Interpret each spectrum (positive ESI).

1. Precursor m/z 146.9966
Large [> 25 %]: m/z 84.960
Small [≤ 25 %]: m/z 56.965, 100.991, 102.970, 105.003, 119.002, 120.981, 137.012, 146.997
Likely calcium adduct ion: CaC3H7O4+. Eluted at 1.7 min.

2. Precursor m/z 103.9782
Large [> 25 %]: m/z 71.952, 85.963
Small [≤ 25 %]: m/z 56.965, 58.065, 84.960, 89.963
Reads as inorganic or metal-containing ion. Eluted at 1.7 min.

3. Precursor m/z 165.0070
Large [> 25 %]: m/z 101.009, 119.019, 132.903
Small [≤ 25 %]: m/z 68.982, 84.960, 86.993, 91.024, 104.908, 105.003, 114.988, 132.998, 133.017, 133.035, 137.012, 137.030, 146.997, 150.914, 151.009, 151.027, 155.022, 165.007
Likely magnesium adduct ion: MgC3H9O4S+. Eluted at 1.7 min.

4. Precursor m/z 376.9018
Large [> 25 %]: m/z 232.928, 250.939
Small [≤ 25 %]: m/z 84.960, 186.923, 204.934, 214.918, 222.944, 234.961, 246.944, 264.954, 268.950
Reads as inorganic or metal-containing ion. Eluted at 1.7 min.

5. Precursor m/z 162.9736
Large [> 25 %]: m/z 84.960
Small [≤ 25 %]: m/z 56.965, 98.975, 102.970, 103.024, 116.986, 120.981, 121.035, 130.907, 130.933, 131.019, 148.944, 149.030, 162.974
Reads as inorganic or metal-containing ion. Eluted at 1.7 min.

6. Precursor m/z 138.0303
Large [> 25 %]: m/z 87.956, 87.994, 106.004 [C4N3O+ (CH4O lost)], 119.895, 120.020, 138.031 [precursor]
Small [≤ 25 %]: m/z 54.065, 84.960, 86.944, 102.010, 110.051, 110.060, 110.097, 124.015 [C4H2N3O2+ (CH2 lost)]
Tentative composition C5H4N3O2+. May be an in-source fragment. Eluted at 1.7 min.

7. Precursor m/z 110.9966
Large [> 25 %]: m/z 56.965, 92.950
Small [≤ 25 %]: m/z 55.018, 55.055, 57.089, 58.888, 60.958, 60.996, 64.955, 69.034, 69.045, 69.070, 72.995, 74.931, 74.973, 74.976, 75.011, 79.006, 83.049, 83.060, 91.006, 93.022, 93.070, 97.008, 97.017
Likely calcium adduct ion: CaCH6NONa+. Eluted at 1.7 min.

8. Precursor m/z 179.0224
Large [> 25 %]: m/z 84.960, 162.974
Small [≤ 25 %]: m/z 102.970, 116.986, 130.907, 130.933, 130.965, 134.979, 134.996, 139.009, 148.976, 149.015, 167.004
Reads as inorganic or metal-containing ion. Eluted at 1.7 min.

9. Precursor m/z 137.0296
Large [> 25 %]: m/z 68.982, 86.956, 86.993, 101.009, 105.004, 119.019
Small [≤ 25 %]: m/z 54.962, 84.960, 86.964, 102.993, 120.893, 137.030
Likely magnesium adduct ion: MgC2H9O5+. This scan alone may not settle the call. Eluted at 1.7 min.

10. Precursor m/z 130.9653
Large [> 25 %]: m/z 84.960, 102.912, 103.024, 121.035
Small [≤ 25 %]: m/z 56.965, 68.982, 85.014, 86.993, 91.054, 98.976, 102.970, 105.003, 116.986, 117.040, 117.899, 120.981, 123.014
Likely magnesium adduct ion: MgC2H3O3S+. Eluted at 1.8 min.

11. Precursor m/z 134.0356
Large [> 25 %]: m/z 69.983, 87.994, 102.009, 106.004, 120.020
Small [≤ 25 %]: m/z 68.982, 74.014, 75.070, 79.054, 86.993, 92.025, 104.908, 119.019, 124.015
Tentative composition C6H4N3O+. This ion alone may not settle the call. Eluted at 1.8 min.

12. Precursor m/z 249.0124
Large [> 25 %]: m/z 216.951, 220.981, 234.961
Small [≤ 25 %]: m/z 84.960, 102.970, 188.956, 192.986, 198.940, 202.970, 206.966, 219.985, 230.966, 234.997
Reads as inorganic or metal-containing ion. Eluted at 1.8 min.

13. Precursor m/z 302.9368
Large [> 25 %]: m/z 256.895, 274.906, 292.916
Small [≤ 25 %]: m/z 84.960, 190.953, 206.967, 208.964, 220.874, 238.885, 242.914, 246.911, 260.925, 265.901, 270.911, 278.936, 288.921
Reads as inorganic or metal-containing ion. Eluted at 1.8 min.

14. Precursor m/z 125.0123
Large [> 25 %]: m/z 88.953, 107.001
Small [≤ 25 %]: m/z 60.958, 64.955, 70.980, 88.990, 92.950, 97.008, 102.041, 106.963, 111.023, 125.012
Neutral losses: H2O to 107.001, 2 H2O to 88.990. Eluted at 1.8 min.

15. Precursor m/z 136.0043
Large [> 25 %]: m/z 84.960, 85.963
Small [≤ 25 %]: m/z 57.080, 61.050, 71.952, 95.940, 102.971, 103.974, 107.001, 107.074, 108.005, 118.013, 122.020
Reads as inorganic or metal-containing ion. Eluted at 1.8 min.

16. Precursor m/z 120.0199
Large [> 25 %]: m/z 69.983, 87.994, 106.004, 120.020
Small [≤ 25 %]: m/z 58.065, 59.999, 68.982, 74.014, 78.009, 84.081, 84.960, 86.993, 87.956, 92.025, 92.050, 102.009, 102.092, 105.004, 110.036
Tentative composition C5H2N3O+. May be an in-source fragment. Eluted at 1.8 min.

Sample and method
Instrument: Q Exactive HF
Setting: river, Luxembourg monitoring
Method: LC-HRMS Q Exactive HF, positive mode
Material: river surface water
Extract: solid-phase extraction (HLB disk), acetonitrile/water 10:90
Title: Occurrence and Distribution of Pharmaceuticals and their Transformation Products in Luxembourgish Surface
